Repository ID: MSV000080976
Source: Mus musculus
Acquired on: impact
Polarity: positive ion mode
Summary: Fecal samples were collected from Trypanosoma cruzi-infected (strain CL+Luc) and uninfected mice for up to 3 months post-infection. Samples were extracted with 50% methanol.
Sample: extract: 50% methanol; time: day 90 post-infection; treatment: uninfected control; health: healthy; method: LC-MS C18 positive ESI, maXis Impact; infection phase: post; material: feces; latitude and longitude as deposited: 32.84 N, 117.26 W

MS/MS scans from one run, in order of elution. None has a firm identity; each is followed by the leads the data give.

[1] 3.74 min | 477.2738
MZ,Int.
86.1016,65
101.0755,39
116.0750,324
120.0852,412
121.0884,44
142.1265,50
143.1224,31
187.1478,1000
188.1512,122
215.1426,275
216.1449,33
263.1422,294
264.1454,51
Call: Ion formula probably C24H37N4O6+. This scan alone may not settle the call.

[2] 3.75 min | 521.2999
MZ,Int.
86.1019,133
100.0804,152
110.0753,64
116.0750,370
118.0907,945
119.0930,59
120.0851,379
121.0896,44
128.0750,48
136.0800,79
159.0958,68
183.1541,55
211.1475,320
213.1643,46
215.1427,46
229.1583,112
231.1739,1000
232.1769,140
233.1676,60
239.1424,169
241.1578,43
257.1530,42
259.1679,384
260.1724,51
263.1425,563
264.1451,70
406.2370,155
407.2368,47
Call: C26H41N4O7+; most likely C26H40N4O7 as [M+H]+. No structure assigned. This scan alone may not settle the call. (p = 0.90).
Assigned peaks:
  211.1475 = C11H19N2O2+
  213.1643 = C16H21+
  215.1427 = C10H19N2O3+
  229.1583 = C11H21N2O3+
  231.1739 = C11H23N2O3+
  239.1424 = C12H19N2O3+
  241.1578 = C12H21N2O3+
  257.1530 = C12H21N2O4+
  259.1679 = C12H23N2O4+
  263.1425 = C14H19N2O3+
  406.2370 = C21H32N3O5+ (loss of C5H9NO2)
  407.2368 = C25H31N2O3+ (loss of CH10N2O4)

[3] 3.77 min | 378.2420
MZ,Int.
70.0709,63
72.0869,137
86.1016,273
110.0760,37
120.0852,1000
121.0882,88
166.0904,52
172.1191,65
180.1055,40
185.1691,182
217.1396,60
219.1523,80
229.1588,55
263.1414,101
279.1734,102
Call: Composition C20H32N3O4+; not identified further. This scan alone may not settle the call. Some main peaks are unassigned, so the spectrum may be mixed.

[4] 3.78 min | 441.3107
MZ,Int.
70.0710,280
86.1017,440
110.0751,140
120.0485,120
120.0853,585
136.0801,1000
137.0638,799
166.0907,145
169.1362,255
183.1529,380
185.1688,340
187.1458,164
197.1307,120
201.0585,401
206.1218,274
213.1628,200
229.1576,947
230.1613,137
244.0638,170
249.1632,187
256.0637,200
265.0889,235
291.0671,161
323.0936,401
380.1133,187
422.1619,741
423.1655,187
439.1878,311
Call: Composition C22H41N4O5+; not identified further. This scan alone may not settle the call. Some main peaks are unassigned, so the spectrum may be mixed.

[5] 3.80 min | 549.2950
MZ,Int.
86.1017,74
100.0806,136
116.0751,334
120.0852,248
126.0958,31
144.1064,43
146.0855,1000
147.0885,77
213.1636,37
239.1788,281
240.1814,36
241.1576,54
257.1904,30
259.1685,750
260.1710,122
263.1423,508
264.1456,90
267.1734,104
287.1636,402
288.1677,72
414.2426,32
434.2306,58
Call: Ion formula probably C27H41N4O8+. (p = 0.63).
Assigned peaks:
  239.1788 = C13H23N2O2+
  241.1576 = C12H21N2O3+
  259.1685 = C12H23N2O4+
  263.1423 = C14H19N2O3+
  267.1734 = C14H23N2O3+
  287.1636 = C13H23N2O5+
  434.2306 = C22H32N3O6+ (loss of C5H9NO2)

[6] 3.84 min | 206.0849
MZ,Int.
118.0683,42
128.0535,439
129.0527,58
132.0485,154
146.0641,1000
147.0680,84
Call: Ion formula probably C11H12NO3+. Some main peaks are unassigned, so the spectrum may be mixed.

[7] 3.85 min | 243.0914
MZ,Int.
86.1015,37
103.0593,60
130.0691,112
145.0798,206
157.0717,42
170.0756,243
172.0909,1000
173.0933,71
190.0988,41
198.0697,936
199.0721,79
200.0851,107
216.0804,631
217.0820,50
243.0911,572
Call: Likely lumichrome, Cc1cc2nc3[nH]c(=O)[nH]c(=O)c3nc2cc1C (C12H10N4O2, [M+H]+). (p = 0.89).
Possible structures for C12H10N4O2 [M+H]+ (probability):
  lumichrome, Cc1cc2nc3[nH]c(=O)[nH]c(=O)c3nc2cc1C, p=89%
  not listed, p=11%
Assigned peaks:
  198.0697 = C11H8N3O+ (loss of CH3NO)
  200.0851 = C11H10N3O+ (loss of HNCO)
  216.0804 = C11H10N3O2+ (loss of HCN)
  243.0911 = C12H11N4O2+ precursor

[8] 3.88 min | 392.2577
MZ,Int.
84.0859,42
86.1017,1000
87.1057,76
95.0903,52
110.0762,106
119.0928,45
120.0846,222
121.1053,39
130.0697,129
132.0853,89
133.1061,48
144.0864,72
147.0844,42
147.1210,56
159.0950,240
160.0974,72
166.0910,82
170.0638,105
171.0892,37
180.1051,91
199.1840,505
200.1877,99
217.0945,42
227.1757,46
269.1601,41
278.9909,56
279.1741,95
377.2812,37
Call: C21H34N3O4+; most likely C21H33N3O4 as [M+H]+. No structure assigned. Some main peaks are unassigned, so the spectrum may be mixed.

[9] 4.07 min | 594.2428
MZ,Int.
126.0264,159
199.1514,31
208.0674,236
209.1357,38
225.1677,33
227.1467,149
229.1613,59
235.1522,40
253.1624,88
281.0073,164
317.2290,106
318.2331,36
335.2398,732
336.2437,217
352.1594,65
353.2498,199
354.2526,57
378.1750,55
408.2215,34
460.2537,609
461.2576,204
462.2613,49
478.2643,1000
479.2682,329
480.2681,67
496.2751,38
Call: C26H44NO10S2+; most likely C26H43NO10S2 as [M+H]+. No structure assigned. Class: Steroids and steroid derivatives. (p = 0.86).
Possible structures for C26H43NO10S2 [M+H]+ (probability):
  CC(CCC(=O)NCCS(=O)(=O)O)C1CCC2C3C(=O)CC4CC(OS(=O)(=O)O)CCC4(C)C3CC(O)C12C (in silico), p=4%
  CC(CCC(=O)NCCS(=O)(=O)O)C1CCC2C3C(OS(=O)(=O)O)CC4CC(=O)CCC4(C)C3CC(O)C12C (in silico), p=3%
  CC(CCC(=O)NCCS(=O)(=O)O)C1CCC2C3C(O)CC4CC(=O)CCC4(C)C3CC(OS(=O)(=O)O)C12C (in silico), p=3%
  not listed, p=90%
Assigned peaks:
  208.0674 = C7H14NO4S+
  229.1613 = C16H21O+
  317.2290 = C24H29+
  335.2398 = C24H31O+
  352.1594 = C18H26NO4S+
  353.2498 = C24H33O2+
  378.1750 = C20H28NO4S+

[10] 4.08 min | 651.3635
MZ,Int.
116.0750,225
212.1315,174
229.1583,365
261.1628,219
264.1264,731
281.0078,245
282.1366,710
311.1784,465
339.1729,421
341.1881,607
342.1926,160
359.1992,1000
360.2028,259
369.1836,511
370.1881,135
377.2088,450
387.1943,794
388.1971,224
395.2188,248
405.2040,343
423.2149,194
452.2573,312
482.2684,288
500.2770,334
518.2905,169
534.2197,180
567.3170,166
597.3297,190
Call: C32H51N4O10+; most likely C32H50N4O10 as [M+H]+. No structure assigned. This scan alone may not settle the call. (p = 0.86).
Possible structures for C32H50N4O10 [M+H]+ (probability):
  CC(C)CC(NC(=O)C(Cc1ccccc1)NCC(=O)C(O)C(O)C(O)CO)C(=O)NC(CC(C)C)C(=O)N1CCCC1C(=O)O (in silico), p=14%
  not listed, p=86%
Assigned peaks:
  212.1315 = C11H18NO3+
  229.1583 = C11H21N2O3+
  261.1628 = C15H21N2O2+
  264.1264 = C14H18NO4+
  282.1366 = C14H20NO5+
  311.1784 = C19H23N2O2+
  339.1729 = C20H23N2O3+
  359.1992 = C20H27N2O4+
  369.1836 = C21H25N2O4+
  518.2905 = C27H40N3O7+ (loss of C5H11NO3)
  567.3170 = C30H47O10+ (loss of C2H4N4)
  597.3297 = C32H45N4O7+ (loss of 3 H2O)

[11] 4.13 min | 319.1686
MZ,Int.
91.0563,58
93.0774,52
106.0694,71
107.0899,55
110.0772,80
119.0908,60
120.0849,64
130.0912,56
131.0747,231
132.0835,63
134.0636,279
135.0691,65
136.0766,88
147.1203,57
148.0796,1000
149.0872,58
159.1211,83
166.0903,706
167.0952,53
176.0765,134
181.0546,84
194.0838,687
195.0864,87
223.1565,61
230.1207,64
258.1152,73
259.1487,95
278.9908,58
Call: Ion formula probably C17H23N2O4+. This scan alone may not settle the call. Some main peaks are unassigned, so the spectrum may be mixed.

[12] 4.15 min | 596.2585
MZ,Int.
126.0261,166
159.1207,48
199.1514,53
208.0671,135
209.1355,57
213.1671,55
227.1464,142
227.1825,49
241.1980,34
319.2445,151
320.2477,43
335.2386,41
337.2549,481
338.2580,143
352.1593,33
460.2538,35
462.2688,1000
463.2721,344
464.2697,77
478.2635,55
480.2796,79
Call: [M+H]+ of C26H45NO10S2; a weak lead is 3-Sulfocholyltaurine, CC(CCC(=O)NCCS(=O)(=O)O)C1CCC2C3C(O)CC4CC(OS(=O)(=O)O)CCC4(C)C3CC(O)C12C or something close to it. (p = 0.53).
Possible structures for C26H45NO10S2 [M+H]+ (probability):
  3-Sulfocholyltaurine, CC(CCC(=O)NCCS(=O)(=O)O)C1CCC2C3C(O)CC4CC(OS(=O)(=O)O)CCC4(C)C3CC(O)C12C, p=40%
  CC(CCC(=O)NCCS(=O)(=O)O)C1CCC2C3C(OS(=O)(=O)O)CC4CC(O)CCC4(C)C3CC(O)C12C, p=13%
  CC(CCC(=O)NCCS(=O)(=O)O)C1CCC2C3C(OS(=O)(=O)O)C(O)C4CC(O)CCC4(C)C3CCC12C, p=6%
  not listed, p=41%
Assigned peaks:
  159.1207 = C9H19S+
  208.0671 = C7H14NO4S+
  209.1355 = C16H17+
  319.2445 = C24H31+
  335.2386 = C24H31O+
  337.2549 = C24H33O+

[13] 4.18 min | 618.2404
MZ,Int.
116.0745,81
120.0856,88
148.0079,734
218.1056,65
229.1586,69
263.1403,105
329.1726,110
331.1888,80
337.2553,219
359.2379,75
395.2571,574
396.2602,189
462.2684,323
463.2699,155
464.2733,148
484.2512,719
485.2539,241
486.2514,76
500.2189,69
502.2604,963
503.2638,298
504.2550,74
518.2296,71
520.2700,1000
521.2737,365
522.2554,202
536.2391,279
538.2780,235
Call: Ion formula probably C26H45NNaO10S2+. (p = 0.69).
Possible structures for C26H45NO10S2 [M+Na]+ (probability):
  3-Sulfocholyltaurine, CC(CCC(=O)NCCS(=O)(=O)O)C1CCC2C3C(O)CC4CC(OS(=O)(=O)O)CCC4(C)C3CC(O)C12C, p=20%
  not listed, p=80%
Assigned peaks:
  120.0856 = C5H14NS+
  148.0079 = C4H6NO3S+
  329.1726 = C18H26NaO4+
  331.1888 = C18H28NaO4+

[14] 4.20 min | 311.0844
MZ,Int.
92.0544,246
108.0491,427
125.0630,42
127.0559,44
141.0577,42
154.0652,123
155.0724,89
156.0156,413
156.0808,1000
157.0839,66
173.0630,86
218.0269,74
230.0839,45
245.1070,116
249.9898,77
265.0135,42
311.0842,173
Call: Likely Sulfadimethoxine, COc1cc(NS(=O)(=O)c2ccc(N)cc2)nc(OC)n1 (C12H14N4O4S, [M+H]+). (p = 0.78).
Possible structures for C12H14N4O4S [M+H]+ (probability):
  Sulfadimethoxine, COc1cc(NS(=O)(=O)c2ccc(N)cc2)nc(OC)n1, p=78%
  sulphamoprine, COc1cc(OC)nc(NS(=O)(=O)c2ccc(N)cc2)n1, p=9%
  Sulfadoxine, COc1ncnc(NS(=O)(=O)c2ccc(N)cc2)c1OC, p=5%
  not listed, p=8%
Assigned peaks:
  92.0544 = C3H10NS+
  108.0491 = C3H10NOS+
  127.0559 = C10H7+ (loss of C2H8N4O4S)
  155.0724 = C8H11O3+ (loss of C4H4N4OS)
  156.0808 = C11H10N+ (loss of CH5N3O4S)
  245.1070 = C12H13N4O2+ (loss of H2O2S)
  311.0842 = C12H15N4O4S+ precursor

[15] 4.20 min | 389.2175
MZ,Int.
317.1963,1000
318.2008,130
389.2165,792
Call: [M+Na]+ of C17H34O8; best candidate, uncertain: CCCCOCCOCCOCCOCCOCCOCCC(=O)O. This scan alone may not settle the call. (p = 0.63).
Possible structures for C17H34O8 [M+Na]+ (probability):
  CCCCOCCOCCOCCOCCOCCOCCC(=O)O, p=63%
  not listed, p=37%

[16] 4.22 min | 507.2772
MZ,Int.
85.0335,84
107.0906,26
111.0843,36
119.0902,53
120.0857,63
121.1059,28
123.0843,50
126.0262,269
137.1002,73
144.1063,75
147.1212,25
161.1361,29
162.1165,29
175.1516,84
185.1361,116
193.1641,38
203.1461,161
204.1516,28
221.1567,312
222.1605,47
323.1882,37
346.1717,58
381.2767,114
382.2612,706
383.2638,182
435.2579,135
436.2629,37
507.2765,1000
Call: Ion formula probably C23H43N2O8S+. (p = 0.51).
Assigned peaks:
  119.0902 = C6H15S+
  120.0857 = C5H14NS+
  161.1361 = C9H21S+
  185.1361 = C11H21S+
  203.1461 = C14H19O+
  221.1567 = C14H21O2+
  323.1882 = C18H27O5+ (loss of C5H16N2O3S)
  346.1717 = C16H28NO5S+ (loss of C7H15NO3)
  381.2767 = C21H37N2O4+ (loss of C2H6O4S)
  382.2612 = C21H36NO5+ (loss of C2H7NO3S)
  435.2579 = C20H39N2O6S+ (loss of C3H4O2)
  507.2765 = C23H43N2O8S+ precursor

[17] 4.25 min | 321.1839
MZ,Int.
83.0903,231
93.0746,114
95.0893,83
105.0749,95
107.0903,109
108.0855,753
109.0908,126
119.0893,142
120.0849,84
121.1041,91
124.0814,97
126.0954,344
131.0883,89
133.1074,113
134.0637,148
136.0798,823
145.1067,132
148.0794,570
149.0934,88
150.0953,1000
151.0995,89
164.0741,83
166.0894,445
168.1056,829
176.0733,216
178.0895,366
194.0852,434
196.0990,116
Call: Ion formula probably C17H25N2O4+. The call may need more than this one scan. Some main peaks are unassigned, so the spectrum may be mixed.

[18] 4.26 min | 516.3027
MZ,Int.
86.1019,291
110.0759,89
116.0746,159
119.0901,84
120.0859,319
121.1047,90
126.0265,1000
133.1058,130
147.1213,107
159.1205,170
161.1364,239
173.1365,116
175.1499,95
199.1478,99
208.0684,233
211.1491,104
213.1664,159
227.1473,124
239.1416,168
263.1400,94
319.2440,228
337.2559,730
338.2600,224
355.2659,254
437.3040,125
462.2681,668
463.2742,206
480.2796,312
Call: Composition C26H46NO7S+; not identified further. (p = 1.00).
Assigned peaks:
  119.0901 = C6H15S+
  120.0859 = C5H14NS+
  133.1058 = C7H17S+
  147.1213 = C8H19S+
  159.1205 = C9H19S+
  161.1364 = C9H21S+
  173.1365 = C10H21S+
  211.1491 = C16H19+
  213.1664 = C16H21+
  227.1473 = C13H23OS+
  319.2440 = C24H31+ (loss of C2H15NO7S)
  355.2659 = C24H35O2+ (loss of C2H11NO5S)
  480.2796 = C26H42NO5S+ (loss of 2 H2O)

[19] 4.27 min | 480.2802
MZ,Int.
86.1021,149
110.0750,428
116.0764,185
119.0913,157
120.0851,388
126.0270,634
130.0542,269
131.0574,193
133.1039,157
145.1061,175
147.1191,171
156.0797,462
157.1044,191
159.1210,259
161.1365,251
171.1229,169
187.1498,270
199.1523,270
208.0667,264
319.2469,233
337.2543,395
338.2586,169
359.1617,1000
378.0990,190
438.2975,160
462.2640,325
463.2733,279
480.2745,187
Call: Ion formula probably C26H42NO5S+. (p = 0.51).
Possible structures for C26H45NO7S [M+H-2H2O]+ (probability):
  taurohyocholic acid, CC(CCC(=O)NCCS(=O)(=O)O)C1CCC2C3C(O)C(O)C4CC(O)CCC4(C)C3CCC12C, p=7%
  Taurocholic acid, CC(CCC(=O)NCCS(=O)(=O)O)C1CCC2C3C(O)CC4CC(O)CCC4(C)C3CC(O)C12C, p=4%
  not listed, p=89%
Assigned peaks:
  119.0913 = C6H15S+
  120.0851 = C5H14NS+
  145.1061 = C8H17S+
  147.1191 = C11H15+
  157.1044 = C9H17S+
  159.1210 = C9H19S+
  161.1365 = C9H21S+
  171.1229 = C10H19S+
  187.1498 = C14H19+
  199.1523 = C12H23S+
  208.0667 = C7H14NO4S+
  337.2543 = C24H33O+ (loss of C2H9NO4S)
